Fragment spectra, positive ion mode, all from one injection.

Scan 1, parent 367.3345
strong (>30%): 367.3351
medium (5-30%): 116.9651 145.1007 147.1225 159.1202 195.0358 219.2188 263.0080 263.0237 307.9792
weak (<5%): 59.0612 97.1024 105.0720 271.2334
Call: By mass alone: 97.1024 C7H13+, 59.0612 C2H7N2+. Eluted at 9.8 min.

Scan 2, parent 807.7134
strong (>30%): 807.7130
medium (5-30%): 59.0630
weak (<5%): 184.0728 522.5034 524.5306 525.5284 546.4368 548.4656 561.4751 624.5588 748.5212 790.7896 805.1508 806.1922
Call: Tentative composition C49H95N2O6+. This ion alone may not settle the call. Eluted at 9.8 min.

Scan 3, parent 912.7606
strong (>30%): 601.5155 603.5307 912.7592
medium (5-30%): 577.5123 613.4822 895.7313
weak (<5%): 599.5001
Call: Tentative composition C57H102NO7+. Eluted at 9.9 min.
Peak formulas, by exact mass: 912.7592: C57H102NO7+ (precursor); 613.4822: C39H65O5+; 603.5307: C39H71O4+; 601.5155: C39H69O4+; 599.5001: C39H67O4+

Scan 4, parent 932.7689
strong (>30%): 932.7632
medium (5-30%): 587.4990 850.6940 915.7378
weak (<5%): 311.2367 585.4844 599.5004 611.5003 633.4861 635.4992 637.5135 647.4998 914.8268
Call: Composition C60H102NO6+; not identified further. Class: Glycerolipids. Confidence 0.98. Eluted at 10.0 min.
Peak formulas, by exact mass: 932.7632: C60H102NO6+ (precursor); 915.7378: C60H99O6+ (loss of NH3); 850.6940: C54H92NO6+ (loss of C6H10); 647.4998: C43H67O4+; 635.4992: C42H67O4+; 633.4861: C42H65O4+; 611.5003: C40H67O4+; 599.5004: C39H67O4+; 585.4844: C38H65O4+; 311.2367: C22H31O+

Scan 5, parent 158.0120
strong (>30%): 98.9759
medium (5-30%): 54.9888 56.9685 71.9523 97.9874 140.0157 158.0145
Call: Reads as inorganic or metal-containing ion. Confidence 0.80. Eluted at 11.0 min.

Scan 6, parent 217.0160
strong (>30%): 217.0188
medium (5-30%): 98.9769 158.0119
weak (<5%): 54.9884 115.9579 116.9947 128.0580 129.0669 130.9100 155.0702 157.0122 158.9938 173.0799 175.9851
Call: Likely iron adduct ion: FeC10H11NO+. Confidence 0.55. Eluted at 11.0 min.

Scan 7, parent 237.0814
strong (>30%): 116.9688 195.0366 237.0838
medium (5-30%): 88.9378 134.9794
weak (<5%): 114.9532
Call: Likely calcium adduct ion: CaC8H21O3S+. Confidence 0.93. Eluted at 11.1 min.

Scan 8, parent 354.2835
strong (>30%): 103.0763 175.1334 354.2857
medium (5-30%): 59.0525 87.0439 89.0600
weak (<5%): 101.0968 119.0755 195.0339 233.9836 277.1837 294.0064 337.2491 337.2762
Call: [M+NH4]+ of C17H36O6; a weak lead is CCCCOCCOCCOCOCCOCCOCCCC or something close to it. Class: Organooxygen compounds. Confidence 0.50. Eluted at 11.2 min.
Peak formulas, by exact mass: 354.2857: C17H40NO6+ (precursor); 175.1334: C9H19O3+; 103.0763: C5H11O2+; 101.0968: C6H13O+; 89.0600: C4H9O2+; 87.0439: C4H7O2+
Chance of each structure for C17H36O6 [M+NH4]+: 36% CCCCOCCOCCOCOCCOCCOCCCC; 64% not listed

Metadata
Organism or sample type: Homo sapiens
Method: positive mode QTOF
Material: fasted plasma
Clinical group: bipolar disorder (type I)
Data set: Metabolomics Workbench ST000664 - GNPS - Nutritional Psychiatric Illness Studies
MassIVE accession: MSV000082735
